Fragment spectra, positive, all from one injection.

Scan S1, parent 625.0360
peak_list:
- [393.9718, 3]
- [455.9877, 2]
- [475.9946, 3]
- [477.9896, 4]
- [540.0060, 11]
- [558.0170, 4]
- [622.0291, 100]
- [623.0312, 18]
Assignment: Likely inorganic or metal-containing ion. This scan alone may not settle the call. Estimated probability 0.78. Observed at 0.2 min.

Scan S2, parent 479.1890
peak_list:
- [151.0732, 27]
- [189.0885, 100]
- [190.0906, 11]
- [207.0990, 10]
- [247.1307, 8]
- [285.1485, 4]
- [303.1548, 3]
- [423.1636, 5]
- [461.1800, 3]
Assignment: Ion C20H27N6O8+, likely [M+H]+ of C20H26N6O8; structure open. Estimated probability 0.73. Observed at 2.8 min.
Peak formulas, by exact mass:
189.0885 = C8H9N6+
207.0990 = C8H11N6O+
247.1307 = C11H15N6O+
423.1636 = C17H23N6O7+ (C3H4O lost)

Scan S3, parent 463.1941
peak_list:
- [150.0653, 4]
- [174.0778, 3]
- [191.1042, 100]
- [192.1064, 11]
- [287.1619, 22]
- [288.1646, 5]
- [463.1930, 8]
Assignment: [M+H]+ of C20H26N6O7; a weak lead is abacavir 5'-glucuronide, Nc1nc(NC2CC2)c2ncn(C3C=CC(COC4OC(C(=O)O)C(O)C(O)C4O)C3)c2n1 or something close to it. Likely class: Purine nucleosides. Estimated probability 0.70. Observed at 3.0 min.
Peak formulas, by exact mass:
191.1042 = C8H11N6+
287.1619 = C14H19N6O+
463.1930 = C20H27N6O7+ precursor
Possible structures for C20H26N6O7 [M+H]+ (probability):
0.70 abacavir 5'-glucuronide, Nc1nc(NC2CC2)c2ncn(C3C=CC(COC4OC(C(=O)O)C(O)C(O)C4O)C3)c2n1
0.03 O=C(O)C1OC(Nc2nc(NC3CC3)c3ncn(C4C=CC(CO)C4)c3n2)C(O)C(O)C1O
0.27 other

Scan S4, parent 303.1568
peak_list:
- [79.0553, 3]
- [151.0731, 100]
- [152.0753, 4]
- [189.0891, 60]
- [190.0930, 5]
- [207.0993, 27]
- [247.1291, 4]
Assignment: Ion C14H19N6O2+, likely [M+H]+ of C14H18N6O2; structure open. Estimated probability 0.80. Observed at 3.0 min.
Peak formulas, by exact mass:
189.0891 = C8H9N6+
207.0993 = C8H11N6O+ (C6H8O lost)

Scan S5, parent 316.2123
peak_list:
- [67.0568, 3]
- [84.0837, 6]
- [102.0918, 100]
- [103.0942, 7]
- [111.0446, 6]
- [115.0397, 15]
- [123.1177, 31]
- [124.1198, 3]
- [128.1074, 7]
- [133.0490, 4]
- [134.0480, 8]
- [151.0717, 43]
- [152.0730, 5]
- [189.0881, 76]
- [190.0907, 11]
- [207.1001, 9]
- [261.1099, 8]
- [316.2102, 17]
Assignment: Ion C16H30NO5+, likely [M+H]+ of C16H29NO5; structure open. This scan alone may not settle the call. Estimated probability 0.85. Observed at 3.0 min.
Peak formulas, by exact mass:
102.0918 = C5H12NO+
111.0446 = C6H7O2+
115.0397 = C5H7O3+
123.1177 = C9H15+
128.1074 = C7H14NO+
316.2102 = C16H30NO5+ precursor
Possible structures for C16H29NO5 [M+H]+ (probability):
0.09 COC(=O)CCC(=O)OCCN1C(C)(C)CC(O)CC1(C)C
0.03 CC1(C)CC(OC(=O)CCCC(=O)O)CC(C)(C)N1CCO (in silico)
0.88 other

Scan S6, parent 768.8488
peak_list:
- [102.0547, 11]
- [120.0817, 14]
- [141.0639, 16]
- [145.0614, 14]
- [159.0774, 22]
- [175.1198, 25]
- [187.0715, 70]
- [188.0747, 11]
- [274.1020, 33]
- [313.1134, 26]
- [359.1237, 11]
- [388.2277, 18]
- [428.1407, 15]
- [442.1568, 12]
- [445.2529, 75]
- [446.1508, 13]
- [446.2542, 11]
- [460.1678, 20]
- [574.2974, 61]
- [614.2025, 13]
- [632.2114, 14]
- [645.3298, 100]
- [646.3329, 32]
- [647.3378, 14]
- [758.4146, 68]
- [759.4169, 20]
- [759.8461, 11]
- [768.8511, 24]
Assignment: Fragments with one fitting formula: 145.0614 C5H9N2O3+, 120.0817 C8H10N+, 102.0547 C4H8NO2+. Observed at 3.7 min.

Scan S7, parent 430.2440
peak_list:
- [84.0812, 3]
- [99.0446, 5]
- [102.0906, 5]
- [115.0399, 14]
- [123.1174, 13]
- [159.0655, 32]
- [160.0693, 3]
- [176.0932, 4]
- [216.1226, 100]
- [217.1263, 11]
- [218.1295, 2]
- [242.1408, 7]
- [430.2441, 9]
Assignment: Likely COC(=O)CCC(=O)OCCN1C(C)(C)CC(OC(=O)CCC(=O)OC)CC1(C)C (C21H35NO8, [M+H]+). Estimated probability 0.78. Observed at 4.0 min.
Peak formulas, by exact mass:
99.0446 = C5H7O2+
102.0906 = C5H12NO+
115.0399 = C5H7O3+ (piece *C(=O)CCC(=O)OC)
123.1174 = C9H15+
159.0655 = C7H11O4+ (piece *CCOC(=O)CCC(=O)OC)
216.1226 = C10H18NO4+
430.2441 = C21H36NO8+ precursor
Possible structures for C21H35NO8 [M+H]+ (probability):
0.78 COC(=O)CCC(=O)OCCN1C(C)(C)CC(OC(=O)CCC(=O)OC)CC1(C)C
0.22 other

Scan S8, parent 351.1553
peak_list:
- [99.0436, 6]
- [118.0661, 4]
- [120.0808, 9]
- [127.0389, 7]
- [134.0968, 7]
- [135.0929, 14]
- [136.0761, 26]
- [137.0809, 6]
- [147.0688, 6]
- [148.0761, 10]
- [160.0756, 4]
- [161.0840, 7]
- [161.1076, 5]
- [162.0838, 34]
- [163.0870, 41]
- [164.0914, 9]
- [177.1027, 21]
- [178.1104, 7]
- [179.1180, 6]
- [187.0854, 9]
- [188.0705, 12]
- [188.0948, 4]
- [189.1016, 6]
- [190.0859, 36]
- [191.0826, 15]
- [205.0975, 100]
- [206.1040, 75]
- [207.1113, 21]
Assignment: Best ion formula, uncertain: C17H23N2O6+. Estimated probability 0.61. Observed at 4.1 min.
Peak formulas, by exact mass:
99.0436 = C5H7O2+
118.0661 = C8H8N+
120.0808 = C8H10N+
127.0389 = C6H7O3+
134.0968 = C9H12N+
135.0929 = C8H11N2+
136.0761 = C8H10NO+
148.0761 = C9H10NO+
160.0756 = C10H10NO+
161.1076 = C10H13N2+
163.0870 = C9H11N2O+
177.1027 = C10H13N2O+
179.1180 = C10H15N2O+
188.0705 = C11H10NO2+
190.0859 = C11H12NO2+
191.0826 = C10H11N2O2+
205.0975 = C11H13N2O2+

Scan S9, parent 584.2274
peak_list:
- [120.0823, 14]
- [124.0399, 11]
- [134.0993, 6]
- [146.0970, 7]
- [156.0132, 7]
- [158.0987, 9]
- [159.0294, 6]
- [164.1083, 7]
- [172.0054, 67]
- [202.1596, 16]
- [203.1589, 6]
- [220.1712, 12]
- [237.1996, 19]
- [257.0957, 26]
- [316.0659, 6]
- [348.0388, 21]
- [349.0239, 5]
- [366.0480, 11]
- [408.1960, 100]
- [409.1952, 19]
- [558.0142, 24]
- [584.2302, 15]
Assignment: Mass differences fit C6H8O6 to 408.1960. Fragments with one fitting formula: 146.0970 C10H12N+, 124.0399 C6H6NO2+. Observed at 4.2 min.

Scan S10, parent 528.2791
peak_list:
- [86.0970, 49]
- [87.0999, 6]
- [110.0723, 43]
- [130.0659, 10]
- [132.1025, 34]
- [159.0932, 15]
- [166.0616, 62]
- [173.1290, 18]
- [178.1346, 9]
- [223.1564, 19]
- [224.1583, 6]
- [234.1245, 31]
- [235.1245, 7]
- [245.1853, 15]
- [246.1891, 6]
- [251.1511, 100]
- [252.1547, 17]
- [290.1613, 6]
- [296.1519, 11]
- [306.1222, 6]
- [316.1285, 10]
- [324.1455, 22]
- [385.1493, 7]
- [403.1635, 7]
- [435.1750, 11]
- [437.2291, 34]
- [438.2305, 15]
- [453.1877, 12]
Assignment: Fragments with one fitting formula: 173.1290 C8H17N2O2+, 132.1025 C6H14NO2+, 130.0659 C9H8N+, 86.0970 C5H12N+. Possible markers: 86.0970 (leucine or isoleucine immonium). Observed at 4.2 min.

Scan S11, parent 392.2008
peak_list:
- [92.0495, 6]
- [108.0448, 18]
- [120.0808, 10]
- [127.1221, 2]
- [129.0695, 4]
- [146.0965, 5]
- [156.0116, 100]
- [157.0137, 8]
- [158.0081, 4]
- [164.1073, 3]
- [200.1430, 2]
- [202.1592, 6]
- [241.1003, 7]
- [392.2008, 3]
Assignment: [M+H]+ of C20H29N3O3S; a weak lead is CC(C)CN(CC(O)C(N)Cc1ccccc1)S(=O)(=O)c1ccc(N)cc1 or something close to it. Likely class: Benzene and substituted derivatives. Estimated probability 0.53. Observed at 4.6 min.
Peak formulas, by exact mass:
92.0495 = C6H6N+
108.0448 = C6H6NO+
120.0808 = C8H10N+
129.0695 = C10H9+
146.0965 = C10H12N+
156.0116 = C6H6NO2S+
202.1592 = C14H20N+
241.1003 = C11H17N2O2S+
392.2008 = C20H30N3O3S+ precursor
Possible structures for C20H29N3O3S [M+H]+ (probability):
0.42 CC(C)CN(CC(O)C(N)Cc1ccccc1)S(=O)(=O)c1ccc(N)cc1
0.58 other

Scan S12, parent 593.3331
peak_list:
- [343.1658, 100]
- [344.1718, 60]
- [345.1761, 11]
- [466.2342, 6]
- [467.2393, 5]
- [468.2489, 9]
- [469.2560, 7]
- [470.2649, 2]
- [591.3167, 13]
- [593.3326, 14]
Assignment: Ion C33H45N4O6+, likely [M+H]+ of C33H44N4O6; structure open. Estimated probability 0.88. Observed at 4.7 min.
Peak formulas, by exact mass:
343.1658 = C19H23N2O4+
466.2342 = C26H32N3O5+
468.2489 = C26H34N3O5+
593.3326 = C33H45N4O6+ precursor
Possible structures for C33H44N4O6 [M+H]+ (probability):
0.12 CCC1=C(C)C(=O)NC1CC1=NC(=Cc2[nH]c(CC3NC(=O)C(CC)C3C)c(C)c2CCC(=O)O)C(CCC(=O)O)=C1C (in silico)
0.04 CCC=C(C)C(Cc1[nH]c(C=C2N=C(CC3NC(=O)C(C)=C3CC)C(C)=C2CCC(=O)O)c(CCC(=O)O)c1C)NC=O
0.84 other

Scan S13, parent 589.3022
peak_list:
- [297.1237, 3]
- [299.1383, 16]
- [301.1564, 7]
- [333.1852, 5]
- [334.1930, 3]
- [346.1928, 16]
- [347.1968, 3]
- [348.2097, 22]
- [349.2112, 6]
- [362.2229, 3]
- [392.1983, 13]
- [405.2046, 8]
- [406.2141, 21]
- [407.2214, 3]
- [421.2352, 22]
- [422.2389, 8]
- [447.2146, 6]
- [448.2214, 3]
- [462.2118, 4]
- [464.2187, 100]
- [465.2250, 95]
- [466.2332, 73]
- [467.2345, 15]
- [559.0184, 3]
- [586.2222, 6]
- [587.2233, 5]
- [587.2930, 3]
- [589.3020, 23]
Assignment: Ion C33H41N4O6+, likely [M+H]+ of C33H40N4O6; structure open. Estimated probability 0.86. Observed at 5.2 min.
Peak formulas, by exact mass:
299.1383 = C17H19N2O3+
301.1564 = C17H21N2O3+
333.1852 = C23H25O2+
346.1928 = C22H24N3O+
348.2097 = C24H28O2+•
392.1983 = C23H26N3O3+
405.2046 = C21H29N2O6+
406.2141 = C24H28N3O3+
421.2352 = C22H33N2O6+
464.2187 = C26H30N3O5+
465.2250 = C26H31N3O5+•
466.2332 = C26H32N3O5+
589.3020 = C33H41N4O6+ precursor
Possible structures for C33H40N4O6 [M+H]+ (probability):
0.13 CC=C1C(=CC2=NC(=Cc3[nH]c(CC4NC(=O)C(CC)=C4C)c(C)c3CCC(=O)O)C(CCC(=O)O)=C2C)NC(=O)C1C (in silico)
0.87 other

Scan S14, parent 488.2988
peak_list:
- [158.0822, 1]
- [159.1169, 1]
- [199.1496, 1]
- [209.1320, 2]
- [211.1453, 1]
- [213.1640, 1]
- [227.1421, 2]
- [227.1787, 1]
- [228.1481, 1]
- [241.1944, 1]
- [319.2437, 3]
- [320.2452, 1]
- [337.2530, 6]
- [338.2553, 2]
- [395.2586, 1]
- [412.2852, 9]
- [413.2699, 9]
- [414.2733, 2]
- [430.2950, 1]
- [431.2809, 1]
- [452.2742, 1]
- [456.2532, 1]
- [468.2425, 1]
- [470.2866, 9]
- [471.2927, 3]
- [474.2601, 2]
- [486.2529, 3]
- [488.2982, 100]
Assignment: Tentatively glycocholic acid, CC(CCC(=O)NCC(=O)O)C1CCC2C3C(O)CC4CC(O)CCC4(C)C3CC(O)C12C (C26H43NO6, [M+Na]+). Likely class: Steroids and steroid derivatives. Estimated probability 0.63. Observed at 5.3 min.
Peak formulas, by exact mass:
158.0822 = C7H12NO3+
159.1169 = C12H15+
209.1320 = C16H17+
213.1640 = C16H21+
227.1421 = C14H20NaO+
319.2437 = C24H31+
337.2530 = C24H33O+
395.2586 = C26H35O3+ (H8NNaO3 lost)
412.2852 = C26H38NO3+ (H5NaO3 lost)
413.2699 = C26H37O4+ (H6NNaO2 lost)
431.2809 = C26H39O5+ (H4NNaO lost)
470.2866 = C26H41NNaO5+ (H2O lost)
488.2982 = C26H43NNaO6+ precursor
Possible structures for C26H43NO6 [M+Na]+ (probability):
0.63 glycocholic acid, CC(CCC(=O)NCC(=O)O)C1CCC2C3C(O)CC4CC(O)CCC4(C)C3CC(O)C12C
0.04 CC(CCC(=O)NCC(=O)O)C1CCC2C3(O)CCC4CC(O)CCC4(C)C3CC(O)C12C
0.33 other

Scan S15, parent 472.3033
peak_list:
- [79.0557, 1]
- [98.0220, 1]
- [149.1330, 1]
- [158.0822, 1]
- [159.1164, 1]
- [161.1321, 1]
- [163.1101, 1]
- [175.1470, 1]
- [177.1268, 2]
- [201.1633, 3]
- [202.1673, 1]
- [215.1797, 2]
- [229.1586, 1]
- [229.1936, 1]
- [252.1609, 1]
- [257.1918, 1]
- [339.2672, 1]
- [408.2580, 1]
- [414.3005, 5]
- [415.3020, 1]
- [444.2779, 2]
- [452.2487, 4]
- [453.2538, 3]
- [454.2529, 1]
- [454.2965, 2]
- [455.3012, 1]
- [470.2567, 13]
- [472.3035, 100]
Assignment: Composition C26H43NNaO5+; not identified further. Observed at 5.4 min.

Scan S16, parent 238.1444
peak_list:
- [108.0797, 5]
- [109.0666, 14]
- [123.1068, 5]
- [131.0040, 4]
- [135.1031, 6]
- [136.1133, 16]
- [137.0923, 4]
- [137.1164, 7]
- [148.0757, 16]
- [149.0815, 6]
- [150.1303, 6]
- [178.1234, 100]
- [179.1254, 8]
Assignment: Ion C13H20NO3+, likely [M+H]+ of C13H19NO3; structure open. This scan alone may not settle the call. Estimated probability 0.83. Observed at 5.5 min.
Peak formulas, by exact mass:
136.1133 = C9H14N+
148.0757 = C9H10NO+ (C4H10O2 lost)
178.1234 = C11H16NO+ (C2H4O2 lost)

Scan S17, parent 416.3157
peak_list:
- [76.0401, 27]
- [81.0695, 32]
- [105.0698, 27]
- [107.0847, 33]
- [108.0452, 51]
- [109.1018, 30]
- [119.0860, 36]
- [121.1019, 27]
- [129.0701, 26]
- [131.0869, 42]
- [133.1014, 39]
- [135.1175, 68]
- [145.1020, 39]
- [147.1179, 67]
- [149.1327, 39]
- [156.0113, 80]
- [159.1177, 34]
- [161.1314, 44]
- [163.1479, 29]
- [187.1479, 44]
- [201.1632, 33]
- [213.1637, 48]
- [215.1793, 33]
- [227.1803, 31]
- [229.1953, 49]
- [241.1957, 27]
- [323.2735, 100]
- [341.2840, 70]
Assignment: [M+H-H2O]+ of C26H43NO4; probably Glycolithocholic acid, CC(CCC(=O)NCC(=O)O)C1CCC2C3CCC4CC(O)CCC4(C)C3CCC12C or a near isomer. Likely class: Steroids and steroid derivatives. Estimated probability 0.84. Observed at 5.7 min.
Peak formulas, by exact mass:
76.0401 = C2H6NO2+
81.0695 = C6H9+
105.0698 = C8H9+
108.0452 = C6H6NO+
109.1018 = C8H13+
119.0860 = C9H11+
121.1019 = C9H13+
129.0701 = C10H9+
133.1014 = C10H13+
135.1175 = C10H15+
145.1020 = C11H13+
147.1179 = C11H15+
149.1327 = C11H17+
159.1177 = C12H15+
163.1479 = C12H19+
187.1479 = C14H19+
213.1637 = C16H21+
215.1793 = C16H23+
227.1803 = C17H23+
229.1953 = C17H25+
241.1957 = C18H25+
323.2735 = C24H35+ (C2H7NO3 lost)
341.2840 = C24H37O+ (C2H5NO2 lost)
Possible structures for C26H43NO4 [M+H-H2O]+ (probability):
0.07 Glycolithocholic acid, CC(CCC(=O)NCC(=O)O)C1CCC2C3CCC4CC(O)CCC4(C)C3CCC12C
0.03 CC(CCC(=O)O)C1CCC2C3CCC4CC(OC(=O)CN)CCC4(C)C3CCC12C
0.90 other

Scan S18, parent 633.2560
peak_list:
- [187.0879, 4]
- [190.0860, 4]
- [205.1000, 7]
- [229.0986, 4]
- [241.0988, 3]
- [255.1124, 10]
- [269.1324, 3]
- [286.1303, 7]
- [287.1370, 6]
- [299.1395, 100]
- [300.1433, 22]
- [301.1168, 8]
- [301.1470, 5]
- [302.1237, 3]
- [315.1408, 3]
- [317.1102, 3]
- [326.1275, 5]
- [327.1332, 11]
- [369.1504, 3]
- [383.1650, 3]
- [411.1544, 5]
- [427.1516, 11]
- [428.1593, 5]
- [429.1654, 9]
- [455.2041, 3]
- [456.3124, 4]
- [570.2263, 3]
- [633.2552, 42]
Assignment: Best ion formula, uncertain: C33H37N4O9+. Estimated probability 0.66. Observed at 5.8 min.
Peak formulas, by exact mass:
229.0986 = C13H13N2O2+
255.1124 = C15H15N2O2+
286.1303 = C13H20NO6+
299.1395 = C17H19N2O3+
327.1332 = C18H19N2O4+
411.1544 = C22H23N2O6+
427.1516 = C22H23N2O7+
429.1654 = C22H25N2O7+
633.2552 = C33H37N4O9+ precursor

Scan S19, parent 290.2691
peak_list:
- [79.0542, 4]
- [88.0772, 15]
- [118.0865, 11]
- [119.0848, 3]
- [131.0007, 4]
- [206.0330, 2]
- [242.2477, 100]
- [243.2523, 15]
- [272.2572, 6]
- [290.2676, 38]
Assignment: Best ion formula, uncertain: C16H36NO3+. This ion alone may not settle the call. Estimated probability 0.55. Observed at 5.8 min.
Peak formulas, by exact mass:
118.0865 = C5H12NO2+
242.2477 = C15H32NO+ (CH4O2 lost)
290.2676 = C16H36NO3+ precursor

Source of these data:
Organism: Homo sapiens
MS platform: maXis
This injection: mdd onset: After HIV; material: blood plasma; clinical group: HIV+, Current MDD
Title: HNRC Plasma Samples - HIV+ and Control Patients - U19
